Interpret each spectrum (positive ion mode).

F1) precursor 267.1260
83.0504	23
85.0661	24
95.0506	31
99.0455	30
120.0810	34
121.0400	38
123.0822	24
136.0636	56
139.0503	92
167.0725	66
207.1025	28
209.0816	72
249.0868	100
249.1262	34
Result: Low-mass fragments fit 120.0810 C8H10N+. Commonly read as 120.0810 (phenylalanine immonium), though other structures fit. No confident formula. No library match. It comes off at 0.7 min.

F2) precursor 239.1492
89.0602	100 C4H9O2+ (piece *CCOCCO)
90.0636	5
95.0496	5 C6H7O+ (C4H16O5 lost)
99.0444	6 C5H7O2+ (C5H16O4 lost)
133.0860	48 C6H13O3+ (piece *CCOCCOCCO)
151.0963	4 C6H15O4+ (piece *OCCOCCOCCO)
162.0912	6
163.0753	6
164.1071	6
177.1126	5 C8H17O4+ (piece *CCOCCOCCOCCO)
179.0678	7
181.0481	6
195.1229	11 C8H19O5+ (C2H4O lost)
239.1481	9 precursor
Result: [M+H]+ of C10H22O6, probably pentaethylene glycol, OCCOCCOCCOCCOCCO. Likely class: Organooxygen compounds. It comes off at 0.8 min.
Candidates for C10H22O6 [M+H]+, with the chance of each: 0.76 pentaethylene glycol, OCCOCCOCCOCCOCCO; 0.24 not listed

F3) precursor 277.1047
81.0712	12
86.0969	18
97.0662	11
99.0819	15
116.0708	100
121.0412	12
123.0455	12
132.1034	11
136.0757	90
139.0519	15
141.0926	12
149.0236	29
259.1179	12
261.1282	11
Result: Low-mass fragments fit 136.0757 C8H10NO+, 116.0708 C5H10NO2+, 86.0969 C5H12N+. Commonly read as 136.0757 (tyrosine immonium), 86.0969 (leucine or isoleucine immonium), though other structures fit. No confident formula. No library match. It comes off at 0.8 min.

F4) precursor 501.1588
137.0614	4
138.0645	1
140.0700	4
206.0548	4 C9H11NaO4+•
207.0653	3 C11H11O4+
317.0843	19 C11H18NaO9+ (C9H12O4 lost)
318.0927	3
319.0948	1
369.1221	3
501.1579	100 precursor
Result: [M+Na]+ of C20H30O13; a weak lead is COc1cc(OC)c(OC2OC(COC3OCC(O)(CO)C3O)C(O)C(O)C2O)c(OC)c1 or something close to it. Likely class: Organooxygen compounds. It comes off at 0.8 min.

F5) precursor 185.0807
81.0705	28 C6H9+ (C3H4O4 lost)
95.0860	17 C7H11+ (C2H2O4 lost)
97.0653	23 C6H9O+ (C3H4O3 lost)
98.0605	25
109.0651	33 C7H9O+ (C2H4O3 lost)
121.0650	24 C8H9O+ (CH2O2 + H2O lost)
123.0806	17
125.0599	50 C7H9O2+ (C2H4O2 lost)
125.1089	25
126.0915	100
139.0754	18 C8H11O2+ (CH2O2 lost)
141.0910	31 C8H13O2+ (CO2 lost)
149.0617	18
166.0861	17
Result: Ion C9H13O4+, likely [M+H]+ of C9H12O4; structure open. It comes off at 0.8 min.
Candidates for C9H12O4 [M+H]+, with the chance of each: 0.13 Vanylglycol, COc1cc(C(O)CO)ccc1O; 0.87 not listed

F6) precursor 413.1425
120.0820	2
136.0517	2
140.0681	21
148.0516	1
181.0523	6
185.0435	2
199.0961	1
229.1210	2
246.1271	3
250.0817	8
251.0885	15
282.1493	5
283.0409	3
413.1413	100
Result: Composition C17H26NaO10+; not identified further. This scan alone may not settle the call. It comes off at 0.8 min.

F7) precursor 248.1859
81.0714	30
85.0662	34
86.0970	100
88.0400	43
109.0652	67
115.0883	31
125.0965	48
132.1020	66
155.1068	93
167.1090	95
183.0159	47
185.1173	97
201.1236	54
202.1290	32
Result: Best ion formula, uncertain: C12H26NO4+. It comes off at 0.8 min.

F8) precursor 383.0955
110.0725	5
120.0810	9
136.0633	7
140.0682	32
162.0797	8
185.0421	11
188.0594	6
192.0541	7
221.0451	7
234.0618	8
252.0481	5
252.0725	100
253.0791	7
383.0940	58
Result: Best ion formula, uncertain: C15H20NaO10+. Much of the strong signal is not assigned to this ion. It comes off at 0.8 min.

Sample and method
Source: Homo sapiens
Instrument: Q Exactive
Sample: material: skin swab
Dataset: Wide MS Course Group 5 Person 1 through 2
Keywords: Human Skin, Metabolomics, Meta-metabolimcs
